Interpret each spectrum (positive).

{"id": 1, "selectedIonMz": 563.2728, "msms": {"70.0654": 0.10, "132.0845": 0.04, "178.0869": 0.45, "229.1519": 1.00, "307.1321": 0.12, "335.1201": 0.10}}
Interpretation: Formula candidates: C30H40N2NaO7+ 0.10. By mass alone: 70.0654 C4H8N+. RT 763 s.

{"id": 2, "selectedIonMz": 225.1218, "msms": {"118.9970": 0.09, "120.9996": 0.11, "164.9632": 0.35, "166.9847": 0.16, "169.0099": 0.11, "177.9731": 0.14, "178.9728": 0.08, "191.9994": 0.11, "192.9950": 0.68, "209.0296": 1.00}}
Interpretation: Not annotated. RT 764 s.

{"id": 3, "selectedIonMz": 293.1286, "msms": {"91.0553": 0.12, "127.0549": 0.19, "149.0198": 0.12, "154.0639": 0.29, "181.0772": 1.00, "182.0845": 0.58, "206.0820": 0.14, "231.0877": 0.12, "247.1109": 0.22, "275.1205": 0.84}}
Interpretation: By mass alone: 127.0549 C10H7+, 91.0553 C7H7+. RT 765 s.

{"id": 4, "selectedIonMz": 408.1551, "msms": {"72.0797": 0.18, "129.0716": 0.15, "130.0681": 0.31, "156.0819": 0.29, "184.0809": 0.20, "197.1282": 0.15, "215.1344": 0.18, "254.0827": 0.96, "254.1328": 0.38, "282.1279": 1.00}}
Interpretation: By mass alone: 156.0819 C11H10N+, 72.0797 C4H10N+. RT 767 s.

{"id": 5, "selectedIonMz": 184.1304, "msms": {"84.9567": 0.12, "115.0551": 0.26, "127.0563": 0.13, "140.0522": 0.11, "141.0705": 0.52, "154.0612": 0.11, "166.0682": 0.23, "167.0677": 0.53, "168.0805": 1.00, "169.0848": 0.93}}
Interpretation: Unassigned. RT 769 s.

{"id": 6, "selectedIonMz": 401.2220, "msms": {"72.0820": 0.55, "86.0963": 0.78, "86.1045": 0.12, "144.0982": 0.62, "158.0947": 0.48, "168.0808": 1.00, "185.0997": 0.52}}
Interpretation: By mass alone: 86.0963 C5H12N+, 72.0820 C4H10N+. Commonly read as 86.0963 (leucine or isoleucine immonium), though other structures fit. RT 769 s.

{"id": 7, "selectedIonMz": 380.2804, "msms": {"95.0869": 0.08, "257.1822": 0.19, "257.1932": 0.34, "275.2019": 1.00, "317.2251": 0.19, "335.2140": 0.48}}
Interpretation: Tentative composition C22H38NO4+. Much of the strong signal is not assigned to this ion. RT 770 s.

{"id": 8, "selectedIonMz": 360.2125, "msms": {"84.0447": [0.18, "C4H6NO+"], "86.0986": 0.20, "143.0711": [0.23, "C7H11O3+"], "158.0924": [1.00, "C6H12N3O2+"], "158.1157": 0.15, "167.0690": 0.09, "168.0780": [0.11, "C7H10N3O2+ loss of C9H20O4"], "175.1076": [0.25, "C7H15N2O3+ loss of C9H15NO3"], "185.1035": 0.26, "186.1178": 0.09}}
Interpretation: Tentative composition C16H30N3O6+. This spectrum alone may not be enough to confirm it. (p = 0.72). RT 772 s.
Ranked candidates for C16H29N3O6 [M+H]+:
Glu-Ile-Val, CCC(C)C(NC(=O)C(N)CCC(=O)O)C(=O)NC(C(=O)O)C(C)C, p=0.08
Glu-Leu-Val, CC(C)CC(NC(=O)C(N)CCC(=O)O)C(=O)NC(C(=O)O)C(C)C, p=0.05
other, p=0.87

{"id": 9, "selectedIonMz": 639.1912, "msms": {"315.0480": 0.04, "331.0824": [1.00, "C17H15O7+"], "493.1307": 0.25}}
Interpretation: [M+H]+ of C29H34O16; a weak lead is Tricin 7-rutinoside, COc1cc(-c2cc(=O)c3c(O)cc(OC4OC(COC5OC(C)C(O)C(O)C5O)C(O)C(O)C4O)cc3o2)cc(OC)c1O or something close to it. Class: Flavonoids. (p = 0.52). RT 774 s.
Ranked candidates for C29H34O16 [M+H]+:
Tricin 7-rutinoside, COc1cc(-c2cc(=O)c3c(O)cc(OC4OC(COC5OC(C)C(O)C(O)C5O)C(O)C(O)C4O)cc3o2)cc(OC)c1O, p=0.34
other, p=0.66

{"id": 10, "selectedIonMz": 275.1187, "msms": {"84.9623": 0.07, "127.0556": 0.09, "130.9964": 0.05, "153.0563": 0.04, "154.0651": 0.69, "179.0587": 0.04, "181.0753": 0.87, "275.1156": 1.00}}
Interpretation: Formula candidates: C18H15N2O+ 0.39. By mass alone: 127.0556 C10H7+. RT 775 s.

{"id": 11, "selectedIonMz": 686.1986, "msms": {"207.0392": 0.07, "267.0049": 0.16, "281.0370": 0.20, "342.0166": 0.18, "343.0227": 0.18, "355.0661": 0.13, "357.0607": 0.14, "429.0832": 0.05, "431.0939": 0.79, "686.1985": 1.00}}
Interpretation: Formula candidates: C38H33NNaO10+ 0.19. RT 775 s.

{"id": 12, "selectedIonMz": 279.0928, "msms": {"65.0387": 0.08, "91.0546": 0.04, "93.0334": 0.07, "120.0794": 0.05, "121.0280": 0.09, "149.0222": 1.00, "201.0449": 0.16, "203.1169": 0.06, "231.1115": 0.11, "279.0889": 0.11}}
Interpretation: Ion formula C18H16OP+; adduct and structure open. Much of the strong signal is not assigned to this ion. RT 776 s.

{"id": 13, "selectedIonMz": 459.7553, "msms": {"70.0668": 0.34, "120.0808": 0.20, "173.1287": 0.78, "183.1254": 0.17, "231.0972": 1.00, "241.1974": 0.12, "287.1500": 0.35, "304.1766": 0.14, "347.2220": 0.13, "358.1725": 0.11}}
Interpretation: By mass alone: 120.0808 C8H10N+. Commonly read as 120.0808 (phenylalanine immonium), though other structures fit. RT 777 s.

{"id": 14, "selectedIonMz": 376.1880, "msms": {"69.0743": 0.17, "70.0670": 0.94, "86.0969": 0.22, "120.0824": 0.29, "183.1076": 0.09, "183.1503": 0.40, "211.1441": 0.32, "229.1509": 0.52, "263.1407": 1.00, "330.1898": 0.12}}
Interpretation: Tentative composition C19H26N3O5+. This scan alone may not settle the call. RT 778 s.

{"id": 15, "selectedIonMz": 689.3496, "msms": {"70.0656": [0.08, "C4H8N+"], "185.0954": 0.05, "279.1320": 1.00, "366.1484": [0.06, "C25H20NO2+"], "411.2244": 0.17, "689.3571": [0.10, "precursor"]}}
Interpretation: C33H49N6O10+; most likely C33H48N6O10 as [M+H]+. No structure assigned. (p = 0.71). RT 782 s.
Ranked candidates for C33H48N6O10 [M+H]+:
CCC(C)C(NC(=O)C1CCCN1C(=O)C(CCC(=O)O)NC(=O)C(C)N)C(=O)N1CCCC1C(=O)NC(Cc1ccc(O)cc1)C(=O)O, p=0.13
CC(C)C(N)C(=O)NC(CCC(=O)O)C(=O)N1CCCC1C(=O)NC(C)(C)C(=O)N1CCCC1C(=O)NC(Cc1ccc(O)cc1)C(=O)O, p=0.04
other, p=0.83

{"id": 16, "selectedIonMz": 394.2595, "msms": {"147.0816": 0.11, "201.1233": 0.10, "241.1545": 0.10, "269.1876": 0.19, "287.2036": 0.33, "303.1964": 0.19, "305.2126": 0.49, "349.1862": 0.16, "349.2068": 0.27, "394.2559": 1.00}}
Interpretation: Mass differences fit C3H9NO2 to 303.1964. RT 783 s.

{"id": 17, "selectedIonMz": 442.2326, "msms": {"69.0707": [0.11, "C5H9+"], "72.0844": 0.11, "86.1000": 0.49, "136.0757": [1.00, "C8H10NO+"], "214.1609": [0.14, "C15H20N+"], "227.1760": [0.19, "C12H23N2O2+"], "227.1921": 0.10, "228.1802": 0.41, "249.1604": [0.43, "C14H21N2O2+ loss of C10H11NO3"], "277.1463": [0.37, "C19H19NO+•"]}}
Interpretation: Tentative composition C24H32N3O5+. (p = 0.89). RT 786 s.
Ranked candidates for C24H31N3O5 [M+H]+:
Tyr-Leu-Phe, CC(C)CC(NC(=O)C(N)Cc1ccc(O)cc1)C(=O)NC(Cc1ccccc1)C(=O)O, p=0.27
Tyr-Ile-Phe, CCC(C)C(NC(=O)C(N)Cc1ccc(O)cc1)C(=O)NC(Cc1ccccc1)C(=O)O, p=0.20
Leu-Tyr-Phe, CC(C)CC(N)C(=O)NC(Cc1ccc(O)cc1)C(=O)NC(Cc1ccccc1)C(=O)O, p=0.11
Ile-Tyr-Phe, CCC(C)C(N)C(=O)NC(Cc1ccc(O)cc1)C(=O)NC(Cc1ccccc1)C(=O)O, p=0.06
other, p=0.36

{"id": 18, "selectedIonMz": 493.2760, "msms": {"110.0708": [0.23, "C5H8N3+"], "156.0738": 0.11, "197.1237": [0.03, "C5H17N4O4+"], "251.1470": [0.04, "C7H19N6O4+"], "269.1610": [0.12, "C12H21N4O3+"], "334.1862": [0.05, "C16H24N5O3+ loss of C7H13NO3"], "362.1810": [0.10, "C17H24N5O4+ loss of C6H13NO2"], "362.1971": 0.06, "380.1946": [0.15, "C17H26N5O5+ loss of C6H11NO"], "493.2747": [1.00, "precursor"]}}
Interpretation: Tentative composition C23H37N6O6+. (p = 0.73). RT 790 s.

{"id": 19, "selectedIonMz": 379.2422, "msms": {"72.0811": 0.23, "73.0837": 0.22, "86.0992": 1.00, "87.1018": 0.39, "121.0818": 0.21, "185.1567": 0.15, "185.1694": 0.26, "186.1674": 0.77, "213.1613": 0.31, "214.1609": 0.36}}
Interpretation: Tentative composition C20H32N3O4+. What was isolated is the M+1 isotope of that ion. RT 791 s.

{"id": 20, "selectedIonMz": 342.1803, "msms": {"156.0820": [0.06, "C11H10N+ loss of C8H14N2O3"], "168.0728": 0.06, "169.0824": 0.06, "183.0889": [1.00, "C9H13NO3+•"], "185.1077": [0.06, "C12H13N2+ loss of C7H11NO3"], "211.0785": 0.07, "301.1442": [0.11, "C16H19N3O3+•"], "342.1837": [0.75, "precursor"]}}
Interpretation: Tentative composition C19H24N3O3+. (p = 0.63). RT 792 s.
Ranked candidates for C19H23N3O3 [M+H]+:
CC(c1ccc(-c2ccncn2)cc1)N1CCC(CCCO)OC1=O, p=0.20
CC(c1ccc(-c2cccnn2)cc1)N1CCC(CCCO)OC1=O, p=0.05
other, p=0.75

{"id": 21, "selectedIonMz": 534.1589, "msms": {"162.0558": [0.62, "C9H8NO2+"], "164.0351": [0.22, "C8H6NO3+"], "188.0337": [1.00, "C10H6NO3+"], "206.0370": 0.14, "224.0514": 0.04, "224.0603": 0.13, "350.0873": [0.53, "C16H16NO8+ loss of C9H12O4"]}}
Interpretation: Tentative composition C25H28NO12+. (p = 0.66). RT 794 s.

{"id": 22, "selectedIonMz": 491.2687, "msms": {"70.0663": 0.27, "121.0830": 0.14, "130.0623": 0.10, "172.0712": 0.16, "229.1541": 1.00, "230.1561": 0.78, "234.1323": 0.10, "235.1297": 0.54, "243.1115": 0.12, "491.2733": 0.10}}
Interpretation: C24H36N5O6+; most likely C24H35N5O6 as [M+H]+. No structure assigned. What was isolated is the M+1 isotope of that ion. (p = 0.89). RT 795 s.

{"id": 23, "selectedIonMz": 348.1902, "msms": {"70.0655": [1.00, "C4H8N+"], "119.0278": 0.04, "120.0838": 0.55, "127.0869": [0.81, "C6H11N2O+"], "155.0810": [0.52, "C7H11N2O2+ loss of C11H15NO2"], "259.2005": 0.39}}
Interpretation: C18H26N3O4+; most likely C18H25N3O4 as [M+H]+. No structure assigned. (p = 0.73). RT 798 s.
Ranked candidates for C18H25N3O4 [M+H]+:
CCOC(=O)C(Cc1ccccc1)NC(=O)CNC(=O)C1CCCN1 (in silico), p=0.14
other, p=0.86

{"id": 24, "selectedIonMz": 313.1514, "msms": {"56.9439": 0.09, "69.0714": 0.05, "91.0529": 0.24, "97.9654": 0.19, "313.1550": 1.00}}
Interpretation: Tentative composition C16H22N2NaO3+. RT 801 s.

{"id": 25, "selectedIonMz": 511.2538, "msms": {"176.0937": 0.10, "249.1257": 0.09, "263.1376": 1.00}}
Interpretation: Tentative composition C27H35N4O6+. Class: Carboxylic acids and derivatives. (p = 0.88). RT 801 s.

{"id": 26, "selectedIonMz": 403.0923, "msms": {"170.1161": 0.05, "179.0492": [0.05, "C13H7O+"], "213.0677": [0.04, "C12H9N2O2+ loss of C10H6O4"], "285.1007": 0.26, "295.0882": [0.14, "C20H11N2O+ loss of C2H4O5"], "296.0775": 0.05, "313.0922": 0.22, "367.0782": 0.07, "385.0799": [0.48, "C22H13N2O5+ loss of H2O"], "403.0911": [1.00, "precursor"]}}
Interpretation: Tentative composition C22H15N2O6+. (p = 0.53). RT 803 s.
Ranked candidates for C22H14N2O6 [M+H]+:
2-(3-carboxyanilino)-5-(1,3-dioxoisoindol-4-yl)benzoic acid, O=C(O)c1cccc(Nc2ccc(-c3cccc4c3C(=O)NC4=O)cc2C(=O)O)c1, p=0.46
other, p=0.54

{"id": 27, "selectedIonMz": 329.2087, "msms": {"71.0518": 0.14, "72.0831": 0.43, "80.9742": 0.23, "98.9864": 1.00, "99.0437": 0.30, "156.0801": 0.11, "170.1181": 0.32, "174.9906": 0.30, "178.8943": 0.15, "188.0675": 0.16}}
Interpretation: C16H29N2O5+; most likely C16H28N2O5 as [M+H]+. No structure assigned. Much of the strong signal is not assigned to this ion. RT 807 s.

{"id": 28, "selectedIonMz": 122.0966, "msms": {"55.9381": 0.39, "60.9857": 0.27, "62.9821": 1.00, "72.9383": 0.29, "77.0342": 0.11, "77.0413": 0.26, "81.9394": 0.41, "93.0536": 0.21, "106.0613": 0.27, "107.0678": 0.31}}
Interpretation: Tentative composition C8H12N+. This spectrum alone may not be enough to confirm it. Much of the strong signal is not assigned to this ion. RT 809 s.

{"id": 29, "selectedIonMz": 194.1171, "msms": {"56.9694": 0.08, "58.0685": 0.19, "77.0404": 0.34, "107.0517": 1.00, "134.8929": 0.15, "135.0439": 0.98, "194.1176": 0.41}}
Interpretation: Tentative composition C11H16NO2+. This spectrum alone may not be enough to confirm it. Much of the strong signal is not assigned to this ion. RT 810 s.

{"id": 30, "selectedIonMz": 512.3442, "msms": {"86.0973": [0.13, "C5H12N+"], "116.0728": 0.14, "157.1434": 0.11, "185.1662": [0.71, "C10H21N2O+"], "213.1560": 0.83, "229.1532": 0.22, "284.1967": [1.00, "C14H26N3O3+"], "397.2699": [0.37, "C21H37N2O5+ loss of C4H9N3O"], "397.2976": 0.19, "512.3412": [0.20, "precursor"]}}
Interpretation: Tentative composition C25H46N5O6+. (p = 0.78). RT 817 s.
Ranked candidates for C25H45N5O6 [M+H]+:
CCC(C)C(NC(=O)C(C)NC(=O)C(NC(=O)C(N)CC(C)C)C(C)C)C(=O)N1CCCC1C(=O)O (in silico), p=0.07
CCC(C)C(NC(=O)C(CC(C)C)NC(=O)C(N)C(C)C)C(=O)NC(C)C(=O)N1CCCC1C(=O)O, p=0.05
CCC(C)C(N)C(=O)NC(C(=O)NC(C)C(=O)N1CCCC1C(=O)NC(C(=O)O)C(C)CC)C(C)C (in silico), p=0.04
CC(C)CC(N)C(=O)NC(C(=O)NC(C)C(=O)N1CCCC1C(=O)NC(CC(C)C)C(=O)O)C(C)C (in silico), p=0.04
other, p=0.80

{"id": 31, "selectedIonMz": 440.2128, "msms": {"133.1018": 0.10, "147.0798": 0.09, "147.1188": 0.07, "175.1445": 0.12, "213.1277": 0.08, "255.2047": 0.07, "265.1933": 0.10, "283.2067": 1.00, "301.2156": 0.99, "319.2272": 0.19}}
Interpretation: By mass alone: 133.1018 C10H13+. RT 822 s.

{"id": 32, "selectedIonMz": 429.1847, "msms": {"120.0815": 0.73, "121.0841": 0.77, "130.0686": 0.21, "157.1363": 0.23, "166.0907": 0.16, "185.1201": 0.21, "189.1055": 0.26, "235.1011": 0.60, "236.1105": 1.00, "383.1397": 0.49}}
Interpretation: Ion formula C22H26N3O6+; adduct and structure open. Class: Polypeptides. What was isolated is the M+1 isotope of that ion. (p = 0.96). RT 826 s.

{"id": 33, "selectedIonMz": 521.2696, "msms": {"86.0966": [0.28, "C5H12N+"], "183.1121": 0.15, "226.0858": [0.28, "C14H12NO2+"], "257.0587": 0.12, "279.1695": 0.37, "294.1405": [0.34, "C9H20N5O6+"], "311.1705": [1.00, "C14H23N4O4+"], "339.1773": [0.65, "C14H23N6O4+ loss of C10H14O3"], "441.2211": [0.12, "C19H31N5O7+•"], "504.2581": 0.13}}
Interpretation: Tentative composition C24H37N6O7+. This ion alone may not settle the call. (p = 0.58). RT 826 s.

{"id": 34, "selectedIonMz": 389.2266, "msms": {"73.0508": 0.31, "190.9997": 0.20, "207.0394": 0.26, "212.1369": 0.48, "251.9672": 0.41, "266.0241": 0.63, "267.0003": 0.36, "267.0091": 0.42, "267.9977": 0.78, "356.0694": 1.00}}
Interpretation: Unassigned. RT 828 s.

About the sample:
Source given for the study: vinegar
MS platform: Agilent 5977B,  TripleTOF5600
Sample metadata: material: commercial vinegar
Dataset: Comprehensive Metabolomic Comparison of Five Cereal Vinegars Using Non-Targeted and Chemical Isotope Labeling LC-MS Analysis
